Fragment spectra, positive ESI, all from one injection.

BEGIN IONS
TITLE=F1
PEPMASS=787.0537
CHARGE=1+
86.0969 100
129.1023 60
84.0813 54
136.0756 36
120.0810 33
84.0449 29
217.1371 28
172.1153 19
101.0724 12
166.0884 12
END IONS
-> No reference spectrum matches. Formula: undetermined. Small ions: 101.0724 C4H9N2O+, 86.0969 C5H12N+, 84.0813 C5H10N+. Elutes at 276 s.

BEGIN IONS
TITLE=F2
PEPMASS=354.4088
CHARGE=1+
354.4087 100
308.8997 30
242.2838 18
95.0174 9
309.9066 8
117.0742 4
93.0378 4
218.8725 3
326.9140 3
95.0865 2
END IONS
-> Tentative composition C24H52N+. This scan alone may not settle the call. Elutes at 415 s.

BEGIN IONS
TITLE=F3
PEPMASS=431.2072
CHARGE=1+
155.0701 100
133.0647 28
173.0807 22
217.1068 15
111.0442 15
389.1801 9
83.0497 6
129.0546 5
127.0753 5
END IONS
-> Tentative composition C24H31O7+. Another ion of the same compound would help confirm this. Confidence 0.67. Elutes at 302 s.

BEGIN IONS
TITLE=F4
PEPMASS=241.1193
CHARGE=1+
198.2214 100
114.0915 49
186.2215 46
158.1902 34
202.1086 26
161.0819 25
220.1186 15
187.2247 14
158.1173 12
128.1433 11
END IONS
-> Tentative composition C10H14N6Na+. Another ion of the same compound would help confirm this. Some main peaks are unassigned, so the spectrum may be mixed. Elutes at 589 s.

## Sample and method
Species: Homo sapiens
Instrument: Q Exactive
Study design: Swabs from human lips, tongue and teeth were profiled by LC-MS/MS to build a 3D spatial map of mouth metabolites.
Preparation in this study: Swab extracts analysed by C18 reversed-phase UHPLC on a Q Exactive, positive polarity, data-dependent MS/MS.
Method: C18 RP-UHPLC, Q Exactive, positive mode
Material: mouth swab
Project: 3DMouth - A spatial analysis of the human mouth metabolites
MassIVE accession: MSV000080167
